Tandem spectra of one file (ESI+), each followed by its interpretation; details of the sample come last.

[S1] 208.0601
peak 84.9598 I=274, peak 102.9700 I=62, peak 125.9863 I=37, peak 143.9966 I=89, peak 146.0599 I=112 [C9H8NO+ (loss of CH2O3)], peak 147.1170 I=33, peak 149.0595 I=35, peak 162.0549 I=999 [C9H8NO2+ (loss of CH2O2)], peak 163.0580 I=38, peak 190.0499 I=50 [C10H8NO3+ (loss of H2O)]
-> C10H10NO4+; most likely C10H9NO4 as [M+H]+. No structure assigned. Observed at 5.2 min.

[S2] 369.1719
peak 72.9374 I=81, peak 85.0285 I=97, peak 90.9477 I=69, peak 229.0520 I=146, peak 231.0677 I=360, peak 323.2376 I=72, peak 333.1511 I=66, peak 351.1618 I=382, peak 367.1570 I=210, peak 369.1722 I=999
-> Probably not a sample metabolite as such: iron adduct ion, FeC18H33O4+. Observed at 5.3 min.

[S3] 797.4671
peak 85.0285 I=300 [C4H5O2+], peak 91.0389 I=237 [C3H7O3+], peak 95.0855 I=412 [C7H11+], peak 109.1011 I=396 [C8H13+], peak 135.1167 I=245 [C10H15+], peak 141.0181 I=999 [C6H5O4+], peak 189.1636 I=260 [C14H21+], peak 203.1794 I=408 [C15H23+], peak 423.3618 I=530 [C30H47O+], peak 441.3723 I=275 [C30H49O2+]
-> [M+H]+ of C42H68O14; a weak lead is Soyasaponin III, CC1(C)CC(O)C2(C)CCC3(C)C(=CCC4C5(C)CCC(OC6OC(C(=O)O)C(O)C(O)C6OC6OC(CO)C(O)C(O)C6O)C(C)(CO)C5CCC43C)C2C1 or something close to it. Observed at 5.1 min.
Possible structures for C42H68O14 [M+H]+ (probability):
29% Soyasaponin III, CC1(C)CC(O)C2(C)CCC3(C)C(=CCC4C5(C)CCC(OC6OC(C(=O)O)C(O)C(O)C6OC6OC(CO)C(O)C(O)C6O)C(C)(CO)C5CCC43C)C2C1
71% not listed

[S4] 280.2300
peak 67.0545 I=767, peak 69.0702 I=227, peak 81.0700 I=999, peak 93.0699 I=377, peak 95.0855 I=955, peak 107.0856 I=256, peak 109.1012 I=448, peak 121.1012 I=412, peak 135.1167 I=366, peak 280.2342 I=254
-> Fragments with one fitting formula: 69.0702 C5H9+, 67.0545 C5H7+. Formula: undetermined. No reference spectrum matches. Observed at 5.5 min.

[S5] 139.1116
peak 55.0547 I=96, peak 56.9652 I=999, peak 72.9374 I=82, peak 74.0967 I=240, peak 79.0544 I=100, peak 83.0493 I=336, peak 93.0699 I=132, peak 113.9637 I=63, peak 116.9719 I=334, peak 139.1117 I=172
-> C9H15O+; most likely C9H14O as [M+H]+. No structure assigned. Much of the strong signal is not assigned to this ion. Observed at 5.6 min.

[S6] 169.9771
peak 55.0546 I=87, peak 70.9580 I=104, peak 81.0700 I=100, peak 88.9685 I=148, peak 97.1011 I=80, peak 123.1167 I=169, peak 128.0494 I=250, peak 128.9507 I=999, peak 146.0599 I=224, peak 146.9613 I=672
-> Reads as inorganic or metal-containing ion. Observed at 5.5 min.

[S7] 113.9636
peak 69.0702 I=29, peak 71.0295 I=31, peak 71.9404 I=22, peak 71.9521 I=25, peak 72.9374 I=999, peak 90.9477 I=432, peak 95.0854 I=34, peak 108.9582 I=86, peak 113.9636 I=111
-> Probably not a sample metabolite as such: iron adduct ion, FeC2H4NO+. Observed at 5.3 min.

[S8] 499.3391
peak 60.9292 I=55, peak 81.0699 I=122 [C6H9+], peak 85.0286 I=308 [C4H5O2+], peak 95.0854 I=281 [C7H11+], peak 109.1006 I=69 [C8H13+], peak 142.1139 I=64, peak 319.2247 I=65 [C18H32NaO3+], peak 499.3366 I=999 [C29H48NaO5+ (precursor)]
-> Best ion formula, uncertain: C29H48NaO5+. This spectrum alone may not be enough to confirm it. Observed at 5.1 min.
Possible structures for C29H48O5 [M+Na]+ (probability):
12% CC1=C(C)C(=O)C(CCC(C)(O)CCCC(C)CCCC(C)CCCC(C)C(=O)O)=C(C)C1=O
5% Cc1c(C)c2c(c(C)c1O)CCC(C)(CCCC(C)CCCC(C)(O)CCCC(C)C(=O)O)O2 (in silico)
83% not listed

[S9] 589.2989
peak 86.0964 I=38 [C5H12N+], peak 138.0522 I=65 [C5H9NNaO2+], peak 198.0913 I=63 [C13H12NO+], peak 266.0786 I=199 [C14H13NNaO3+], peak 333.1553 I=229 [C16H21N4O4+], peak 379.1625 I=505, peak 446.2413 I=331 [C25H33N3NaO3+], peak 474.2349 I=57 [C26H33N3NaO4+], peak 492.2456 I=310 [C26H35N3NaO5+ (loss of C5H7NO)], peak 589.2983 I=999 [C31H42N4NaO6+ (precursor)]
-> C31H42N4NaO6+; most likely C31H42N4O6 as [M+Na]+. No structure assigned. Observed at 5.4 min.

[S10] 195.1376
peak 67.0546 I=214 [C5H7+], peak 72.9374 I=199, peak 81.0700 I=367 [C6H9+], peak 93.0699 I=293 [C7H9+], peak 95.0855 I=205 [C7H11+], peak 113.9637 I=999, peak 131.9742 I=505, peak 135.0440 I=199, peak 135.1167 I=196 [C10H15+ (loss of C2H4O2)], peak 195.1380 I=184 [C12H19O2+ (precursor)]
-> Composition C12H19O2+; not identified further. Observed at 5.5 min.

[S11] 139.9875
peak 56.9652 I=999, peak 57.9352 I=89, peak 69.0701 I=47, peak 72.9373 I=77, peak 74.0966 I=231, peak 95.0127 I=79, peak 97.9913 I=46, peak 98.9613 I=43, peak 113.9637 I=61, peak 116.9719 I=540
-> Reads as inorganic or metal-containing ion. Observed at 5.2 min.

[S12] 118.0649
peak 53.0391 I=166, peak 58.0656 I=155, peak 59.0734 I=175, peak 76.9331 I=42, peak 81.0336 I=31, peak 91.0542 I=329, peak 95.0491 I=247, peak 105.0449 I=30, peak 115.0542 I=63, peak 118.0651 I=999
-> Composition C8H8N+; not identified further. Observed at 5.3 min.

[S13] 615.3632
peak 83.0509 I=45, peak 86.1228 I=45, peak 146.0600 I=994 [C9H8NO+], peak 162.0550 I=535 [C9H8NO2+], peak 190.0503 I=462 [C10H8NO3+], peak 208.0602 I=999 [C10H10NO4+], peak 253.2548 I=48, peak 273.1816 I=45 [C13H25N2O4+], peak 355.2626 I=483 [C24H35O2+], peak 582.7570 I=53
-> Best ion formula, uncertain: C34H51N2O8+. Class: Steroids and steroid derivatives. Observed at 5.6 min.

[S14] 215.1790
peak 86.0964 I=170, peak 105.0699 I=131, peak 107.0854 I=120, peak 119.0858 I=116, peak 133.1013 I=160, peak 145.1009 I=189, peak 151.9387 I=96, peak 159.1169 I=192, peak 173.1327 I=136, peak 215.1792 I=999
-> Losses from the precursor: C3H6 to 173.1327, C4H8 to 159.1169. Fragments with one fitting formula: 173.1327 C13H17+, 159.1169 C12H15+, 145.1009 C11H13+, 133.1013 C10H13+, 119.0858 C9H11+, 107.0854 C8H11+, 105.0699 C8H9+. Formula: undetermined. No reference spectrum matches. Observed at 5.2 min.

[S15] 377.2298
peak 67.0543 I=17 [C5H7+], peak 70.0577 I=18, peak 73.9200 I=21, peak 81.0700 I=24 [C6H9+], peak 95.0855 I=22 [C7H11+], peak 119.0335 I=19 [C4H7O4+], peak 247.1301 I=100 [C13H20NaO3+], peak 377.2300 I=999 [C20H34NaO5+ (precursor)]
-> C20H34NaO5+; most likely C20H34O5 as [M+Na]+. No structure assigned. Observed at 5.3 min.

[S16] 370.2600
peak 60.0447 I=155 [C2H6NO+], peak 93.0699 I=129 [C7H9+], peak 95.0855 I=160 [C7H11+], peak 107.0854 I=114 [C8H11+], peak 121.1010 I=162 [C9H13+], peak 159.1167 I=179 [C12H15+], peak 275.2002 I=150 [C18H27O2+ (loss of C2H9NO3)], peak 335.2372 I=136, peak 353.2478 I=332, peak 370.2587 I=999 [C20H36NO5+ (precursor)]
-> Best ion formula, uncertain: C20H36NO5+. Observed at 5.2 min.

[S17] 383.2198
peak 81.0700 I=285 [C6H9+], peak 95.0856 I=318 [C7H11+], peak 107.0854 I=260 [C8H11+], peak 109.1015 I=290 [C8H13+], peak 147.1170 I=229 [C11H15+], peak 319.2231 I=231, peak 351.0897 I=205, peak 365.2104 I=452, peak 365.3171 I=472, peak 383.2206 I=999 [C22H32NaO4+ (precursor)]
-> Best ion formula, uncertain: C22H32NaO4+. This scan alone may not settle the call. Observed at 5.3 min.

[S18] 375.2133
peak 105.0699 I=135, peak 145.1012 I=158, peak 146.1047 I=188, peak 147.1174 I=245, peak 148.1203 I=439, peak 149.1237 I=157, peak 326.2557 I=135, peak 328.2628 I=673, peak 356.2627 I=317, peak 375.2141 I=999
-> Best ion formula, uncertain: C20H32NaO5+. This ion alone may not settle the call. Observed at 5.5 min.

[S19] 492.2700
peak 58.0656 I=202 [C3H8N+], peak 86.0964 I=151 [C5H12N+], peak 153.0911 I=129 [C9H13O2+], peak 169.1337 I=110 [C9H17N2O+], peak 174.0913 I=249 [C11H12NO+], peak 243.1491 I=137 [C15H19N2O+], peak 259.1804 I=112 [C16H23N2O+], peak 287.1748 I=177 [C17H23N2O2+], peak 289.1540 I=162 [C16H21N2O3+], peak 333.1807 I=999 [C18H25N2O4+]
-> Best ion formula, uncertain: C25H38N3O7+. Observed at 5.4 min.

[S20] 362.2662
peak 67.0544 I=52 [C5H7+], peak 81.0700 I=169 [C6H9+], peak 93.0701 I=71 [C7H9+], peak 95.0857 I=200 [C7H11+], peak 109.1013 I=57 [C8H13+], peak 119.0862 I=48 [C9H11+], peak 123.1167 I=45 [C9H15+], peak 279.2302 I=55 [C16H32NaO2+ (loss of C4H5NO)], peak 344.2573 I=61, peak 362.2679 I=999 [C20H37NNaO3+ (precursor)]
-> Probably FA 18:1 amide of glycine, C20H37NO3, as [M+Na]+. Observed at 5.3 min.

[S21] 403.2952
peak 67.0546 I=240 [C5H7+], peak 81.0700 I=213 [C6H9+], peak 114.0914 I=603 [C6H12NO+], peak 131.1179 I=325 [C6H15N2O+], peak 147.0804 I=296 [C10H11O+], peak 163.0753 I=200 [C10H11O2+], peak 175.0755 I=309 [C11H11O2+], peak 273.1847 I=263 [C18H25O2+], peak 344.2585 I=250 [C22H34NO2+ (loss of C2H5NO)], peak 403.2950 I=999 [C24H39N2O3+ (precursor)]
-> Best ion formula, uncertain: C24H39N2O3+. Observed at 5.3 min.

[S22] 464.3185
peak 75.0265 I=999 [C3H7S+], peak 92.0529 I=312 [C3H10NS+], peak 95.0854 I=91 [C7H11+], peak 174.0952 I=151 [C8H16NOS+], peak 209.1323 I=125 [C16H17+], peak 213.1636 I=128 [C16H21+], peak 227.1800 I=107 [C17H23+], peak 319.2421 I=154 [C24H31+], peak 337.2527 I=263 [C24H33O+], peak 428.2980 I=579 [C27H42NOS+ (loss of 2 H2O)]
-> [M+H-H2O]+ of C27H47NO4S; best candidate, uncertain: CSCCNC(=O)CCC(C)C1CCC2C3C(O)CC4CC(O)CCC4(C)C3CC(O)C12C. Class: Steroids and steroid derivatives. Observed at 5.1 min.
Possible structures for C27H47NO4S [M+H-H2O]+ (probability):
58% CSCCNC(=O)CCC(C)C1CCC2C3C(O)CC4CC(O)CCC4(C)C3CC(O)C12C
9% CSCCNC(=O)CCC(C)C1CCC2C3C(O)C(O)C4CC(O)CCC4(C)C3CCC12C
33% not listed

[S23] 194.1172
peak 58.0656 I=190 [C3H8N+], peak 71.9521 I=118, peak 107.0490 I=40 [C7H7O+ (loss of C4H9NO)], peak 111.9683 I=111, peak 112.9783 I=41, peak 129.9792 I=58, peak 130.9888 I=45, peak 135.0440 I=673 [C8H7O2+ (loss of C3H9N)], peak 135.1168 I=36 [C10H15+ (loss of CHNO2)], peak 194.1174 I=999 [C11H16NO2+ (precursor)]
-> C11H16NO2+; most likely C11H16NO2 as [M]+. No structure assigned. Observed at 5.2 min.
Possible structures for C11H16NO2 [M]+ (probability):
48% (4-carboxyphenyl)methyl-trimethylazanium, C[N+](C)(C)Cc1ccc(C(=O)O)cc1
3% (3-carboxyphenyl)methyl-trimethylazanium, C[N+](C)(C)Cc1cccc(C(=O)O)c1
49% not listed

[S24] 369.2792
peak 81.0701 I=218 [C6H9+], peak 93.0698 I=146 [C7H9+], peak 95.0856 I=183 [C7H11+], peak 105.0698 I=137 [C8H9+], peak 107.0856 I=160 [C8H11+], peak 133.1010 I=144 [C10H13+], peak 159.1166 I=169 [C12H15+], peak 187.0370 I=555, peak 213.1633 I=176 [C16H21+], peak 369.2794 I=999 [C25H37O2+ (precursor)]
-> Best ion formula, uncertain: C25H37O2+. Observed at 5.3 min.

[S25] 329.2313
peak 95.0855 I=402 [C7H11+], peak 107.0855 I=420 [C8H11+], peak 109.1010 I=385 [C8H13+], peak 121.1012 I=429 [C9H13+], peak 147.1169 I=400 [C11H15+], peak 159.1170 I=471 [C12H15+], peak 161.1326 I=521 [C12H17+], peak 162.1360 I=376, peak 255.2105 I=999, peak 310.2606 I=441
-> Best ion formula, uncertain: C18H33O5+. This ion alone may not settle the call. Observed at 5.2 min.

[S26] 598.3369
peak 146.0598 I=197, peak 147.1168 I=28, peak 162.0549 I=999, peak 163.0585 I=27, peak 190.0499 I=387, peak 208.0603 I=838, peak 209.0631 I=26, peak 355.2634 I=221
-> Formula candidates: C34H48NO8+, score 0.81. Under C34H48NO8+: fragment formulas: 355.2634 C24H35O2+, 208.0603 C10H10NO4+, 190.0499 C10H8NO3+, 162.0549 C9H8NO2+, 146.0598 C9H8NO+. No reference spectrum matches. Observed at 5.6 min.

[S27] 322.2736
peak 62.0605 I=999 [C2H8NO+], peak 67.0546 I=72 [C5H7+], peak 81.0701 I=130 [C6H9+], peak 93.0700 I=88 [C7H9+], peak 95.0856 I=162 [C7H11+], peak 107.0854 I=76 [C8H11+], peak 121.1010 I=66 [C9H13+], peak 243.2106 I=83 [C18H27+ (loss of C2H9NO2)], peak 261.2207 I=80 [C18H29O+ (loss of C2H7NO)], peak 322.2735 I=193 [C20H36NO2+ (precursor)]
-> A weak lead: NAE 18:3, C20H35NO2, [M+H]+. Observed at 5.3 min.

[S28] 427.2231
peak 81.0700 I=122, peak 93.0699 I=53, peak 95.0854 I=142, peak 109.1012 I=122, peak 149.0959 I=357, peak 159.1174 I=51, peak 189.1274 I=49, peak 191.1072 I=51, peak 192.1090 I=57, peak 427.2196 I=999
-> Fragments with one fitting formula: 159.1174 C12H15+, 149.0959 C10H13O+, 109.1012 C8H13+, 95.0854 C7H11+, 93.0699 C7H9+, 81.0700 C6H9+. Formula: undetermined. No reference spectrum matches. Observed at 5.5 min.

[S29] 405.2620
peak 81.0702 I=327 [C6H9+], peak 95.0855 I=521 [C7H11+], peak 107.0852 I=367 [C8H11+], peak 109.1012 I=560 [C8H13+], peak 121.1011 I=339 [C9H13+], peak 133.1010 I=405 [C10H13+], peak 159.1171 I=357 [C12H15+], peak 173.1323 I=283 [C13H17+], peak 201.1633 I=446 [C15H21+], peak 405.2635 I=999 [C24H37O5+ (precursor)]
-> Composition C24H37O5+; not identified further. This scan alone may not settle the call. Observed at 5.2 min.

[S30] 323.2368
peak 62.0605 I=124, peak 81.0698 I=91 [C6H9+], peak 93.0698 I=82 [C7H9+], peak 95.0855 I=202 [C7H11+], peak 107.0855 I=134 [C8H11+], peak 109.1008 I=96 [C8H13+], peak 199.1479 I=160 [C15H19+], peak 265.1949 I=74 [C20H25+ (loss of C3H6O)], peak 305.2222 I=130, peak 323.2357 I=999 [C23H31O+ (precursor)]
-> Best ion formula, uncertain: C23H31O+. Observed at 5.5 min.

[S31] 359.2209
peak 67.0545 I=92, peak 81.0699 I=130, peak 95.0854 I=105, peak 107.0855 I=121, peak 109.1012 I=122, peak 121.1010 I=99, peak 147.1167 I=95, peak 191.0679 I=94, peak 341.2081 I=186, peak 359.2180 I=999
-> Fragments with one fitting formula: 147.1167 C11H15+, 121.1010 C9H13+, 109.1012 C8H13+, 107.0855 C8H11+, 95.0854 C7H11+, 81.0699 C6H9+, 67.0545 C5H7+. Formula: undetermined. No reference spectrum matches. Observed at 5.3 min.

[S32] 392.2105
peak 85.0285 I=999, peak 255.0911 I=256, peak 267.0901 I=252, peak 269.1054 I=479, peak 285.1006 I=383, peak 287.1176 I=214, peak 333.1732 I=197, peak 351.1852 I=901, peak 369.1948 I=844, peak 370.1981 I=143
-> Fragments with one fitting formula: 85.0285 C4H5O2+. Formula: undetermined. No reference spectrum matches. Observed at 5.6 min.

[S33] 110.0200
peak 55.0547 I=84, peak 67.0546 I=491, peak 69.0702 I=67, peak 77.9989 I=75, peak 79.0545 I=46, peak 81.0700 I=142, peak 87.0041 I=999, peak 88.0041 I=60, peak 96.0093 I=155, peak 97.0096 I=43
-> Formula: undetermined. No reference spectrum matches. Observed at 5.4 min.

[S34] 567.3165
peak 70.0654 I=56 [C4H8N+], peak 86.0965 I=526 [C5H12N+], peak 116.0706 I=183 [C5H10NO2+], peak 198.0913 I=703 [C13H12NO+], peak 199.0946 I=28, peak 226.0862 I=999 [C14H12NO2+], peak 227.0892 I=57, peak 229.1542 I=81 [C11H21N2O3+], peak 311.1767 I=76, peak 339.1705 I=336 [C20H23N2O3+]
-> C31H43N4O6+; most likely C31H42N4O6 as [M+H]+. No structure assigned. This ion alone may not settle the call. Observed at 5.4 min.

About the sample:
Sample origin: Homo sapiens
MS platform: Q Exactive
Study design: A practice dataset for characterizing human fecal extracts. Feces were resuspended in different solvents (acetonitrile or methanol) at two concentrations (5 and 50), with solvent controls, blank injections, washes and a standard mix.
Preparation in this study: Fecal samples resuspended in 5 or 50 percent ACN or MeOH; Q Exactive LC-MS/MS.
Material: feces
Extract: 5% methanol
Project: Fecal characterization test dataset
MassIVE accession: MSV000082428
